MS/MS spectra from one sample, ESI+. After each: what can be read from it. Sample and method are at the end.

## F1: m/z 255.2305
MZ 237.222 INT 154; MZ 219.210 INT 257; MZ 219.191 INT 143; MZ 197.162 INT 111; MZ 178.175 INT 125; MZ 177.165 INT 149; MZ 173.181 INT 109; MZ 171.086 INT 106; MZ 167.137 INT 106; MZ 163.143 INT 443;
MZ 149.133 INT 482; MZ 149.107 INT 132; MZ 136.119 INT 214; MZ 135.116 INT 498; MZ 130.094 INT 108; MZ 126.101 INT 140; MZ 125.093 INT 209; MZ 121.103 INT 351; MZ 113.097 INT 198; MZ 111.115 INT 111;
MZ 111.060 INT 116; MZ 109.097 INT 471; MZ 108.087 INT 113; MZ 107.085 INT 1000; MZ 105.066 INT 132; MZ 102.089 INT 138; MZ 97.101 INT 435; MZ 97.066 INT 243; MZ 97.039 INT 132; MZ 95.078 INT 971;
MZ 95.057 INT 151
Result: Mass differences fit 2 H2O to 219.210. Assigned ions: 237.222 C16H29O+, 219.210 C16H27+, 135.116 C10H15+, 111.115 C8H15+, 107.085 C8H11+, 97.101 C7H13+. Ion C16H31O2+, likely [M+H]+ of C16H30O2; structure open. Much of the strong signal is not assigned to this ion. Retention time: 425 s.

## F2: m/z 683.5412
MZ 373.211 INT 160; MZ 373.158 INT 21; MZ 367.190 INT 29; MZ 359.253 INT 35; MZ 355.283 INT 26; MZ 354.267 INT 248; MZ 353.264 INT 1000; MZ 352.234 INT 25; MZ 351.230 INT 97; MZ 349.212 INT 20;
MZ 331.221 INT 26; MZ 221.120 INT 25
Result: Ion formula probably C38H76NaO8+. A better scan would help confirm this. Retention time: 429 s.

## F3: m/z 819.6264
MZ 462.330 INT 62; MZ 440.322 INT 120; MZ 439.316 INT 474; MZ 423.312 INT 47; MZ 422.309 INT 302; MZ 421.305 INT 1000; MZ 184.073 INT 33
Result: Ion formula probably C54H84NaO4+. Retention time: 434 s.

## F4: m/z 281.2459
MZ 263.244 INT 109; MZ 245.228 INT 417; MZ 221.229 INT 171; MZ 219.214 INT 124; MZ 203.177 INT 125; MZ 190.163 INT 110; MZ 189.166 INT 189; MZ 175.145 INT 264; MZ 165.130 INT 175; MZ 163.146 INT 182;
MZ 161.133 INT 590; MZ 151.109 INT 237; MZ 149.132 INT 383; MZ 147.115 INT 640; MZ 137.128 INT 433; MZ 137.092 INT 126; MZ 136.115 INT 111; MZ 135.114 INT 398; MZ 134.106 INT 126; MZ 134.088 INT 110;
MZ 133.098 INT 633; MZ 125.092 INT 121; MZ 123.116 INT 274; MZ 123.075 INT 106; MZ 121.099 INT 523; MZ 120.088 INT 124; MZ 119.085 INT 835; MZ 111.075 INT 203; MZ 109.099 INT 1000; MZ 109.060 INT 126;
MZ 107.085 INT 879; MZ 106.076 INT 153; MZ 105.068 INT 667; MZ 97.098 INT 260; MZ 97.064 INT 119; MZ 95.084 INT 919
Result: The ion is C18H33O2+. A better scan would help confirm this. Much of the strong signal is not assigned to this ion. Retention time: 436 s.

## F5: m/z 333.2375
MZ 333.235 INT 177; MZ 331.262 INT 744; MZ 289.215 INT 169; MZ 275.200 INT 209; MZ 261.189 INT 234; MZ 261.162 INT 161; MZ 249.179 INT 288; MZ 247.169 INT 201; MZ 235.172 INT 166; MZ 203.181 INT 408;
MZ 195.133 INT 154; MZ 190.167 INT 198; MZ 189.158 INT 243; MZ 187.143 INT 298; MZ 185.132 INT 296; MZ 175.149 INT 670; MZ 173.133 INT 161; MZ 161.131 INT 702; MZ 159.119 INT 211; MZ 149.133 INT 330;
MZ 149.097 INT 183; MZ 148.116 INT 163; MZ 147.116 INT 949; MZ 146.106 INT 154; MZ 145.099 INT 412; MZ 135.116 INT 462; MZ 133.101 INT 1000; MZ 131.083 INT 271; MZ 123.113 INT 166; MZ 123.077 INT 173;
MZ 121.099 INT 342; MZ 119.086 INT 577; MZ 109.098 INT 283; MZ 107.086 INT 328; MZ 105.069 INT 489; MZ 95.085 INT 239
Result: Ion formula probably C19H34NaO3+. Another ion of the same compound would help confirm this. Retention time: 438 s.

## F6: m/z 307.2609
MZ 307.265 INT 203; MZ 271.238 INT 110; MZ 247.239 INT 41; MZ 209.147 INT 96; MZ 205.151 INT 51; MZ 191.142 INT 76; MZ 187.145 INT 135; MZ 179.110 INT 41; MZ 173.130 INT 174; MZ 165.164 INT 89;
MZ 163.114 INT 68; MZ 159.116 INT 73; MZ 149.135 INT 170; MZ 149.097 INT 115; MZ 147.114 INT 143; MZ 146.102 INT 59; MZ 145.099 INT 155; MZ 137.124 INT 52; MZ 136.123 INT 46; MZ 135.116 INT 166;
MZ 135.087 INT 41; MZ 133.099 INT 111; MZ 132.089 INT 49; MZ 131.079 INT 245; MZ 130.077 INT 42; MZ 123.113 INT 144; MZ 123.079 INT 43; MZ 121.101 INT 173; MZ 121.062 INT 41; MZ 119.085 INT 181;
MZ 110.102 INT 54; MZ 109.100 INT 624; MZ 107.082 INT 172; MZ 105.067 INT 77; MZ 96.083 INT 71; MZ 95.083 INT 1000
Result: Mass differences fit 2 H2O to 271.238. The ion is C20H35O2+. A better scan would help confirm this. Much of the strong signal is not assigned to this ion. Retention time: 446 s.

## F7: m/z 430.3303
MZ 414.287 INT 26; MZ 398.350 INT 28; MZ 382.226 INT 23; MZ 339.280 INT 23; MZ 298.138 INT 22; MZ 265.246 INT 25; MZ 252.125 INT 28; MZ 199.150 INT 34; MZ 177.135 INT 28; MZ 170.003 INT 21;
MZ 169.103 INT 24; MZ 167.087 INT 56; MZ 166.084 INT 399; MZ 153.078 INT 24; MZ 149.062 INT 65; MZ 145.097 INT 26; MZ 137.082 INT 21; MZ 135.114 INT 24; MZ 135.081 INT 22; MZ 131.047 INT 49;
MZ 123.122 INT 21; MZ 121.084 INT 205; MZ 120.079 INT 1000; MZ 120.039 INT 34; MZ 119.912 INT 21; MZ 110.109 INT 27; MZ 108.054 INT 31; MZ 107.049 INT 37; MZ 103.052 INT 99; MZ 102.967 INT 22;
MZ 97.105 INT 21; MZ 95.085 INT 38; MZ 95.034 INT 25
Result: Ion C27H44NO3+, likely [M+H]+ of C27H43NO3; structure open. Class: Carboxylic acids and derivatives. A better scan would help confirm this. Retention time: 455 s.

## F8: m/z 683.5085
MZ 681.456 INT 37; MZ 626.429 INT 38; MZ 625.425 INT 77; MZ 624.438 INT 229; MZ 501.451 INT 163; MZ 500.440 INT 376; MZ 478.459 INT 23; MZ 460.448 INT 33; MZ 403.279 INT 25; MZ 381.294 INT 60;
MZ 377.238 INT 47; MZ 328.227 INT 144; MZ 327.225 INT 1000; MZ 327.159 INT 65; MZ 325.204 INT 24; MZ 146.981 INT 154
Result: Mass differences fit C3H9N to 624.438. Ion formula probably C36H73N2NaO6P+. Retention time: 459 s.

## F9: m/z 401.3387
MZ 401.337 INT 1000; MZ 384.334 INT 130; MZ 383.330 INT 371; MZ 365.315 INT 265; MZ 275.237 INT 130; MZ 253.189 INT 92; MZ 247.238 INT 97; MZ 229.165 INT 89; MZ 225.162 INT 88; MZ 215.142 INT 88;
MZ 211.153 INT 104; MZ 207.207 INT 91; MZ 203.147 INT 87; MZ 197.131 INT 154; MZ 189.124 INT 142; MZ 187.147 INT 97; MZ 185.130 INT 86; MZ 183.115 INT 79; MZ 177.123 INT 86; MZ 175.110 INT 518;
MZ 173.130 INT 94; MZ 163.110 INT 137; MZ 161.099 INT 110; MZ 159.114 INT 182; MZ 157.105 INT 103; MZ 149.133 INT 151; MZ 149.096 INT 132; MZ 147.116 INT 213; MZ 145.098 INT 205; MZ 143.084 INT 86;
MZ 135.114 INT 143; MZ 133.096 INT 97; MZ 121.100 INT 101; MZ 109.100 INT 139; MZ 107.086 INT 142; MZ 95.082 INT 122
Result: Mass differences fit H2O to 383.330. Peaks explained: 383.330 C27H43O+, 175.110 C12H15O+, 147.116 C11H15+. The ion is C27H45O2+. Retention time: 482 s.

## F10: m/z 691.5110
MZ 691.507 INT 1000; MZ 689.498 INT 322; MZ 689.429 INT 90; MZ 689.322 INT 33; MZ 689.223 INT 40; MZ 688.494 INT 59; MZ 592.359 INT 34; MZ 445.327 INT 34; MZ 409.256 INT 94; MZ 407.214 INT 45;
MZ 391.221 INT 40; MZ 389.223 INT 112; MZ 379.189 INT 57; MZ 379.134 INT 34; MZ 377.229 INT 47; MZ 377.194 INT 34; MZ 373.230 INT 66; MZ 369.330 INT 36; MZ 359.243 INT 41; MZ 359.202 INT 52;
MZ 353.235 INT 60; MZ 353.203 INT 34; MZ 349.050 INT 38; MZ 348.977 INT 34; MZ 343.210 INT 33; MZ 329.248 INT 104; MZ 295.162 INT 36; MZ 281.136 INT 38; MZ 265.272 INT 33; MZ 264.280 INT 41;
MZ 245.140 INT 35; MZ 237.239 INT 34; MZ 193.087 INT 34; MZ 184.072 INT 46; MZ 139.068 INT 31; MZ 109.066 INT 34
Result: Ion formula probably C39H72NaO8+. A better scan would help confirm this. Retention time: 483 s.

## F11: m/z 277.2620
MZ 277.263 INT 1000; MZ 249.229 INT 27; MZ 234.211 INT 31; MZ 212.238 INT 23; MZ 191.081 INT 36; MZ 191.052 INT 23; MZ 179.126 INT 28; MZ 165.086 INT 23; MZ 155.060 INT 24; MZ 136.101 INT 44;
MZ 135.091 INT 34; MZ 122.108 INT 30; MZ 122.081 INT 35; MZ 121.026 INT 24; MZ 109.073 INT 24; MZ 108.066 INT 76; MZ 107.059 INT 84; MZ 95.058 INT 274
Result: Ion formula probably C18H33N2+. A better scan would help confirm this. Retention time: 485 s.

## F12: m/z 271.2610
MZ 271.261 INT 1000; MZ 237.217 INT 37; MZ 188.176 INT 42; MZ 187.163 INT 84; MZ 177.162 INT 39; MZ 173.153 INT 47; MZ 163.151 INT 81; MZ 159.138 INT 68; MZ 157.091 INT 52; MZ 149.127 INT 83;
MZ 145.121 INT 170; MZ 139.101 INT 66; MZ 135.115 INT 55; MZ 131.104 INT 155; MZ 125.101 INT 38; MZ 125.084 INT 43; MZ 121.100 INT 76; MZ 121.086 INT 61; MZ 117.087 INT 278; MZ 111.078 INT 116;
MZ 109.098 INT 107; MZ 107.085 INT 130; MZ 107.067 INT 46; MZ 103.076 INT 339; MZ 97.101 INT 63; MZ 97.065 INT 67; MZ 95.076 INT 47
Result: Likely Methyl hexadecanoate, CCCCCCCCCCCCCCCC(=O)OC or a close isomer (C17H34O2, [M+H]+). Retention time: 498 s.

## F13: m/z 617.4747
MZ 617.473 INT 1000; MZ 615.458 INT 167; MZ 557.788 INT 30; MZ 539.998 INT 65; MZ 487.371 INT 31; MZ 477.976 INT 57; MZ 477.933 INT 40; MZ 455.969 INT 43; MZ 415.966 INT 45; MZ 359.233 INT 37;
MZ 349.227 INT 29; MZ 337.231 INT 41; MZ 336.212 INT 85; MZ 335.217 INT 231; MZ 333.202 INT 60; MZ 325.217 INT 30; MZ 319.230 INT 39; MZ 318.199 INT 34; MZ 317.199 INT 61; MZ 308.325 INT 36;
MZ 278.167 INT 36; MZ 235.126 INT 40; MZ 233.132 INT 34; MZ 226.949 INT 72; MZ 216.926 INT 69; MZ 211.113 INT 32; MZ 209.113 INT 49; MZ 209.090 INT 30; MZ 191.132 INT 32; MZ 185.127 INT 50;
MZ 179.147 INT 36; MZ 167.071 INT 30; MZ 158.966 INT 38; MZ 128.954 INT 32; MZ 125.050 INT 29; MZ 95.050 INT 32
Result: The ion is C36H66NaO6+. A better scan would help confirm this. Retention time: 506 s.

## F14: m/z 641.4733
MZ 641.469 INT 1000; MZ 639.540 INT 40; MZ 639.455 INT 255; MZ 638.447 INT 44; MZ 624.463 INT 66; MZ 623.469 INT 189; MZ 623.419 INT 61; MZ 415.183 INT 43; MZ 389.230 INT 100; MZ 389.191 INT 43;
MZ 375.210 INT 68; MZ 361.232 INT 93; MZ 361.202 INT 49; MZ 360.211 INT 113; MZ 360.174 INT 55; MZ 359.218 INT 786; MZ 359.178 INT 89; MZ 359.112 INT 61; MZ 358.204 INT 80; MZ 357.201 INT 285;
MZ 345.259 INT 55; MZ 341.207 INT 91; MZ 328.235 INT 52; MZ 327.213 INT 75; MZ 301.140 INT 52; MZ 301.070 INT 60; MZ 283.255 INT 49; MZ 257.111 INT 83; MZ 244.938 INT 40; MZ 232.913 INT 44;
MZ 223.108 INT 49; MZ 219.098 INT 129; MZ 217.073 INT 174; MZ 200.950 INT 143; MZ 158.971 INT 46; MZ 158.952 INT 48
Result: Ion formula probably C40H65O6+. A better scan would help confirm this. Retention time: 515 s.

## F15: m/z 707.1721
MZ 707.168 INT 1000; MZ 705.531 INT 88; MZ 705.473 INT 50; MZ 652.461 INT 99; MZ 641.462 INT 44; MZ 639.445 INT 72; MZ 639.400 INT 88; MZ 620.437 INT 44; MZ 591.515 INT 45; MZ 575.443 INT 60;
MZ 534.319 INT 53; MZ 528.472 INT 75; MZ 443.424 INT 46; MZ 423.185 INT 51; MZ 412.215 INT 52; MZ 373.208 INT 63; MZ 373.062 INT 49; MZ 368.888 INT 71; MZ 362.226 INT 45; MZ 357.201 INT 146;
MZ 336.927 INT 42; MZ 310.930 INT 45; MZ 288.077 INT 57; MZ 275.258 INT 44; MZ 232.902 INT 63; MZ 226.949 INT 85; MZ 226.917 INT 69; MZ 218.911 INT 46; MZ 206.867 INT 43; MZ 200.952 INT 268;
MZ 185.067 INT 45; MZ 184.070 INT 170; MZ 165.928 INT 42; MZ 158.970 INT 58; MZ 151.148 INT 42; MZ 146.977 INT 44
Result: Reads as siloxane background ion. A better scan would help confirm this. Retention time: 515 s.

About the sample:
Source given for the study: animalia
MS platform: maXis
Preparation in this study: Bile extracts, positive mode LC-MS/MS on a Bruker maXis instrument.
Method: positive mode LC-MS/MS, maXis
Material: bile
Data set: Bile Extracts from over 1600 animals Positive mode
